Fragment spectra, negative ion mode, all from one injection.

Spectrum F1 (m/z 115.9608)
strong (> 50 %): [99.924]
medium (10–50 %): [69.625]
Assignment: Reads as inorganic or metal-containing ion. A better scan would help confirm this. The spectrum may be mixed. Retention time: 315 s. Energy setting: 21.5.

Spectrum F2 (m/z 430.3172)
strong (> 50 %): [384.312 [C22H42NO4- (CH2O2 lost)]]
weak (≤ 10 %): [112.995; 163.092; 276.913; 284.172]
Assignment: Tentative composition C23H44NO6-. Retention time: 276 s. Energy setting: 21.5.

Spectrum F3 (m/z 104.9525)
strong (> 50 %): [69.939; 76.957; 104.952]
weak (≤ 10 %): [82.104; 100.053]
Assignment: Reads as inorganic or metal-containing ion. Retention time: 52 s. Energy setting: 21.5.

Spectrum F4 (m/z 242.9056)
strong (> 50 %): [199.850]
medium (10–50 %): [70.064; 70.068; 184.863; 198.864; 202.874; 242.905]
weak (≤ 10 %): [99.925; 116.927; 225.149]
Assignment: Reads as inorganic or metal-containing ion. Retention time: 431 s. Energy setting: 21.5.

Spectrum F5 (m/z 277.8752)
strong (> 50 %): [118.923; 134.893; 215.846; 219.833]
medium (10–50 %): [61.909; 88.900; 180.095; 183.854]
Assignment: Reads as inorganic or metal-containing ion. Retention time: 265 s. Energy setting: 21.5.

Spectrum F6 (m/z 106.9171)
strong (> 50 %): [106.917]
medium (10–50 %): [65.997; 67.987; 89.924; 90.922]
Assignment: Reads as inorganic or metal-containing ion. Retention time: 422 s. Energy setting: 21.5.

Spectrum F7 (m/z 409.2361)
strong (> 50 %): [152.995 [C3H6O5P-]; 409.237 [C19H38O7P- (precursor)]]
medium (10–50 %): [71.041; 71.045; 78.958]
weak (≤ 10 %): [101.120; 160.994; 347.030]
Assignment: A weak lead: LPA 16:0, C19H39O7P, [M-H]-. Retention time: 232 s. Energy setting: 21.5.

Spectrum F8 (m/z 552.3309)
strong (> 50 %): [465.298 [C23H46O7P- (C3H5NO2 lost)]]
medium (10–50 %): [70.933; 152.995; 552.331 [C26H51NO9P- (precursor)]]
weak (≤ 10 %): [415.679]
Assignment: Likely the lipid LPS 20:0 (C26H52NO9P, [M-H]-). Retention time: 371 s. Energy setting: 21.5.

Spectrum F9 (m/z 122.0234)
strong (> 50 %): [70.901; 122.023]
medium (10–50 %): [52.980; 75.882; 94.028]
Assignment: Reads as inorganic or metal-containing ion. Retention time: 121 s. Energy setting: 21.5.

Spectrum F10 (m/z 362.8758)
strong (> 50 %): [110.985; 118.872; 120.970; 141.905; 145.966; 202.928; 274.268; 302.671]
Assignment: Reads as inorganic or metal-containing ion. Retention time: 474 s. Energy setting: 21.5.

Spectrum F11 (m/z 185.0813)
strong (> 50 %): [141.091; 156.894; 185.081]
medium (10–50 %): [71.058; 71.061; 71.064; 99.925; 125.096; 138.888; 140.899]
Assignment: Precursor loses CO2 to 141.091. Retention time: 323 s. Energy setting: 21.5.

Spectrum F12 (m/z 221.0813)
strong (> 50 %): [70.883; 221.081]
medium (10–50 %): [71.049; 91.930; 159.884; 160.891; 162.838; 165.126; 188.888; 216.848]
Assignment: Tentative composition C12H13O4-. A better scan would help confirm this. The spectrum may be mixed. Retention time: 222 s. Energy setting: 21.5.

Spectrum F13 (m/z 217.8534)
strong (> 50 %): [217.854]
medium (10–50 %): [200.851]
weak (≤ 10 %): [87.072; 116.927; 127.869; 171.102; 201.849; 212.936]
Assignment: Reads as inorganic or metal-containing ion. The spectrum may be mixed. Retention time: 108 s. Energy setting: 21.5.

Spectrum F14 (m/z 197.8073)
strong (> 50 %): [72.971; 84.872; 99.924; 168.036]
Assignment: Reads as inorganic or metal-containing ion. Retention time: 473 s. Energy setting: 21.5.

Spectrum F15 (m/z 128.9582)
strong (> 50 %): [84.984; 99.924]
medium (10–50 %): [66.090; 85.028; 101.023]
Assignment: Reads as inorganic or metal-containing ion. The spectrum may be mixed. Retention time: 148 s. Energy setting: 21.5.

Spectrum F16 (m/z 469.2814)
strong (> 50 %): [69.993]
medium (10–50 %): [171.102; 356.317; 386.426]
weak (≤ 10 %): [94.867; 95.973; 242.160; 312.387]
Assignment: Tentative composition C25H41O8-. Another ion of the same compound would help confirm this. Some main peaks are unassigned, so the spectrum may be mixed. Retention time: 135 s. Energy setting: 21.5.

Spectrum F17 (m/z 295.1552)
strong (> 50 %): [251.165 [C15H23O3- (CO2 lost)]; 295.155 [C16H23O5- (precursor)]]
medium (10–50 %): [193.087 [C11H13O3-]; 194.094]
weak (≤ 10 %): [101.060; 112.984; 158.975; 165.091; 238.086; 238.110]
Assignment: Tentative composition C16H23O5-. Another ion of the same compound would help confirm this. Retention time: 65 s. Energy setting: 21.5.

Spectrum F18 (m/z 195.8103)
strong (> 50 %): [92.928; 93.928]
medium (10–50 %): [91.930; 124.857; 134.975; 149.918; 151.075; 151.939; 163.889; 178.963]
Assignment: Reads as inorganic or metal-containing ion. Retention time: 473 s. Energy setting: 21.5.

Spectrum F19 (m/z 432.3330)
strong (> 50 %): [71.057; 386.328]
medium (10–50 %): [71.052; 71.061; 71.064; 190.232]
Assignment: Tentative composition C23H46NO6-. Some main peaks are unassigned, so the spectrum may be mixed. Retention time: 384 s. Energy setting: 21.5.

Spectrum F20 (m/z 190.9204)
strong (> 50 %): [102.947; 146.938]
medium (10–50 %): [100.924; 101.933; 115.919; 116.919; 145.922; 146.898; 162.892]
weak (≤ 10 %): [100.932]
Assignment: Reads as inorganic or metal-containing ion. The spectrum may be mixed. Retention time: 108 s. Energy setting: 21.5.

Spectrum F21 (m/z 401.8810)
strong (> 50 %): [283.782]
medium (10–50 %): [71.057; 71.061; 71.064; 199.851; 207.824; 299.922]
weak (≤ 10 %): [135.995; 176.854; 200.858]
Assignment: Reads as inorganic or metal-containing ion. Retention time: 442 s. Energy setting: 21.5.

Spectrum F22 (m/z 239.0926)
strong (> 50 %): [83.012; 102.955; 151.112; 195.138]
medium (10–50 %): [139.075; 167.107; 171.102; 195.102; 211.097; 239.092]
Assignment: Tentative composition C12H15O5-. The spectrum may be mixed. Retention time: 60 s. Energy setting: 21.5.

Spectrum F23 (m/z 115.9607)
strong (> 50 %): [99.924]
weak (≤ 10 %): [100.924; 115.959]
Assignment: Reads as inorganic or metal-containing ion. A better scan would help confirm this. The spectrum may be mixed. Retention time: 304 s. Energy setting: 21.5.

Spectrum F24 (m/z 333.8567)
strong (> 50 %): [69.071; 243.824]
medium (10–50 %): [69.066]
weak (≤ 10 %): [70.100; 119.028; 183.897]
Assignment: Reads as inorganic or metal-containing ion. A better scan would help confirm this. Retention time: 441 s. Energy setting: 21.5.

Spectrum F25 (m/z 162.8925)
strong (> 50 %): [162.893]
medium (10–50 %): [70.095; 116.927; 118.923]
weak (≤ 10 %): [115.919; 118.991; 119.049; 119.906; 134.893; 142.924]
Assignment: Reads as inorganic or metal-containing ion. The spectrum may be mixed. Retention time: 142 s. Energy setting: 21.5.

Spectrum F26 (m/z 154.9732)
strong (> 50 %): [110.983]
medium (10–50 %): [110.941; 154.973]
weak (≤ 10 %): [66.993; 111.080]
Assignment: Reads as inorganic or metal-containing ion. Retention time: 87 s. Energy setting: 21.5.

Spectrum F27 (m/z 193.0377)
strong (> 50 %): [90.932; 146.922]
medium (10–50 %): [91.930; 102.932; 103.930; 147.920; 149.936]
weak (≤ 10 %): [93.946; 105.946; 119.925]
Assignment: Reads as inorganic or metal-containing ion. The spectrum may be mixed. Retention time: 249 s. Energy setting: 21.5.

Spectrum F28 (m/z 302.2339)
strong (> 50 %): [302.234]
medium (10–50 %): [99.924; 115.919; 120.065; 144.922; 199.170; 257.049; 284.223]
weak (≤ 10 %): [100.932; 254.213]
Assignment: Ion C16H32NO4-, likely [M-H]- of C16H33NO4; structure open. The spectrum may be mixed. Retention time: 86 s. Energy setting: 21.5.

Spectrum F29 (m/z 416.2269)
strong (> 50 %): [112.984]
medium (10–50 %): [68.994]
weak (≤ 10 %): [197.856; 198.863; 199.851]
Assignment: Tentative composition C18H35NNaO8-. Another ion of the same compound would help confirm this. Retention time: 102 s. Energy setting: 21.5.

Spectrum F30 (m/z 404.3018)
strong (> 50 %): [358.297 [C20H40NO4- (CH2O2 lost)]]
medium (10–50 %): [199.850]
weak (≤ 10 %): [84.100; 255.232; 285.782; 334.252; 358.253]
Assignment: The ion is C21H42NO6-. A better scan would help confirm this. Retention time: 246 s. Energy setting: 21.5.

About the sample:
Species: Solanum lycopersicum
Instrument: Thermo Q Exactive Plus Orbitrap
Run details: material: roots; extract: isopropanol/chloroform/methanol lipid extraction; strain: Moneymaker; method: C30 reversed phase, negative mode; treatment: control (no waterlogging); chromatography: Reversed phase; Thermo Accucore C30 (150 x 2.1mm,2.6um)
Study: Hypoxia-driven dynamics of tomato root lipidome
